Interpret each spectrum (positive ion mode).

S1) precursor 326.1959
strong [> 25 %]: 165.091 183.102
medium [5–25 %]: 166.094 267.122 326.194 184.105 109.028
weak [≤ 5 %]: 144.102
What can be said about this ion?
Main product ions: 183.102 C10H15O3+, 165.091 C10H13O2+. Best ion formula, uncertain: C17H28NO5+. Confidence 0.88. Elutes at 6.4 min. CE 15.

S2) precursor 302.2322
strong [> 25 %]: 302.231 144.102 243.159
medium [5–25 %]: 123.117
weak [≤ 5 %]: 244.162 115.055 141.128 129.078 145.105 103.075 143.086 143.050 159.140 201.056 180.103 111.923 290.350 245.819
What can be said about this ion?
Losses from the precursor: C3H9N to 243.159. Probably CAR 9:0, C16H31NO4, as [M+H]+. Confidence 0.78. Elutes at 6.5 min. CE 15.

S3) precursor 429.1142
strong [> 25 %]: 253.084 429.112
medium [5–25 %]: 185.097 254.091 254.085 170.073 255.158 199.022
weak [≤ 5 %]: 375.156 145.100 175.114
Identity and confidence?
Losses from the precursor: C6H8O6 to 253.084. C20H22NaO9+; most likely C20H22O9 as [M+Na]+. No structure assigned. This scan alone may not settle the call. Confidence 0.92. Elutes at 6.5 min. CE 15.
Chance of each structure for C20H22O9 [M+Na]+: 0.41 Naproxen Glucuronide, COc1ccc2cc(C(C)C(=O)OC3OC(C(=O)O)C(O)C(O)C3O)ccc2c1; 0.03 COc1ccc2cc(C(C)C(=O)OC3C(C(=O)O)OC(O)C(O)C3O)ccc2c1; 0.56 not listed

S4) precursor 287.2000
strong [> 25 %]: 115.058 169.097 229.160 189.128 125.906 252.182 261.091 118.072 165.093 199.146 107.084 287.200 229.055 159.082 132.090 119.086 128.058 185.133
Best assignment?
Composition C19H27O2+; not identified further. This scan alone may not settle the call. Some main peaks are unassigned, so the spectrum may be mixed. Elutes at 6.5 min. CE 15.

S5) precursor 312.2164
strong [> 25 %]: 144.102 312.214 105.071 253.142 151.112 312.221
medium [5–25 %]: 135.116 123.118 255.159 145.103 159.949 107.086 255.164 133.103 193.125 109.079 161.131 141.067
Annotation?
Losses from the precursor: C3H9N to 253.142. Main product ions: 253.142 C14H21O4+, 151.112 C10H15O+, 144.102 C7H14NO2+, 105.071 C8H9+. Best ion formula, uncertain: C17H30NO4+. Likely class: Fatty Acyls. Confidence 0.83. Elutes at 6.5 min. CE 15.

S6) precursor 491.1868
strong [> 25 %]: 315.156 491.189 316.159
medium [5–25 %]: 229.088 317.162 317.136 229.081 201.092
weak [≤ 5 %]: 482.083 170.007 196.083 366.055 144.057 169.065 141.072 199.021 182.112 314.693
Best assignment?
Losses from the precursor: C6H8O6 to 315.156. C23H32NaO10+; most likely C23H32O10 as [M+Na]+. No structure assigned. Confidence 0.79. Elutes at 6.6 min. CE 15.

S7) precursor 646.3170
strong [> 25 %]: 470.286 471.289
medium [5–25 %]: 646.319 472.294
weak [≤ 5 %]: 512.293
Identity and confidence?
Losses from the precursor: C6H8O6 to 470.286. Elutes at 6.6 min. CE 15.

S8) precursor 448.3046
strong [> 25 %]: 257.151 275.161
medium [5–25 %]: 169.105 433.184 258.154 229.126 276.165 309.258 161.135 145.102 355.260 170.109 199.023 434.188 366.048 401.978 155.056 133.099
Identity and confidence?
Best ion formula, uncertain: C26H42NO5+. This scan alone may not settle the call. Some main peaks are unassigned, so the spectrum may be mixed. Elutes at 6.6 min. CE 15.

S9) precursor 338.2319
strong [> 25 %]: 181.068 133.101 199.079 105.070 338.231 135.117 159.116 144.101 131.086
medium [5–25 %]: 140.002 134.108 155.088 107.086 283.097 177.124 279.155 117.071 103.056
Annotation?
Best ion formula, uncertain: C19H32NO4+. Confidence 0.74. Elutes at 6.7 min. CE 15.

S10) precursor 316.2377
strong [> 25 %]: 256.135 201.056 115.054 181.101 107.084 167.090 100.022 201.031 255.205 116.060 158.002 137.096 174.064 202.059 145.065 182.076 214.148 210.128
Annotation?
Low-mass fragments fit 115.054 C9H7+. Elutes at 6.7 min. CE 15.

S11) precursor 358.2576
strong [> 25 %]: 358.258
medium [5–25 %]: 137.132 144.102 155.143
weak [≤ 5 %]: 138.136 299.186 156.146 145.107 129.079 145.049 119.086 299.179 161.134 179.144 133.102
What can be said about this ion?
Fragments: 144.102 C7H14NO2+, 137.132 C10H17+. C19H36NO5+; most likely C19H35NO5 as [M+H]+. No structure assigned. Confidence 0.87. Elutes at 6.8 min. CE 15.

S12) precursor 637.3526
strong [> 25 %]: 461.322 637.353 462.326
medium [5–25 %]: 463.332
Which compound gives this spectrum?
Losses from the precursor: C6H8O6 to 461.322. Best ion formula, uncertain: C32H54NaO11+. This scan alone may not settle the call. Confidence 0.79. Elutes at 6.8 min. CE 15.

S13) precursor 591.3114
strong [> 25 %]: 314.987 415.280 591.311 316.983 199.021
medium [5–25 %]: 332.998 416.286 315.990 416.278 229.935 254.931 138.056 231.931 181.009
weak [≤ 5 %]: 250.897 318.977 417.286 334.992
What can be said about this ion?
Losses from the precursor: C6H8O6 to 415.280. Fragment formulas: 415.280 C24H40NaO4+, 199.021 C6H8NaO6+. Best ion formula, uncertain: C30H48NaO10+. Elutes at 6.8 min. CE 15.

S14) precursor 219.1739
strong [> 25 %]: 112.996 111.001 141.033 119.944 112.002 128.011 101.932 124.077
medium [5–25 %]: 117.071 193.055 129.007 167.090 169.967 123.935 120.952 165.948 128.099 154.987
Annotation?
Best ion formula, uncertain: C15H23O+. This scan alone may not settle the call. Some main peaks are unassigned, so the spectrum may be mixed. Elutes at 6.8 min. CE 15.

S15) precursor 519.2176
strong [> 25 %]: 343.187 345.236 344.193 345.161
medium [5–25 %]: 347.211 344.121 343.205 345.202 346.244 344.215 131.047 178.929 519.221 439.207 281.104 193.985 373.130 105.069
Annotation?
Losses from the precursor: C6H8O6 to 343.187. Composition C25H36NaO10+; not identified further. This scan alone may not settle the call. Elutes at 6.8 min. CE 15.

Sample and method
Mass spectrometer: Waters SYNAPT G2-S
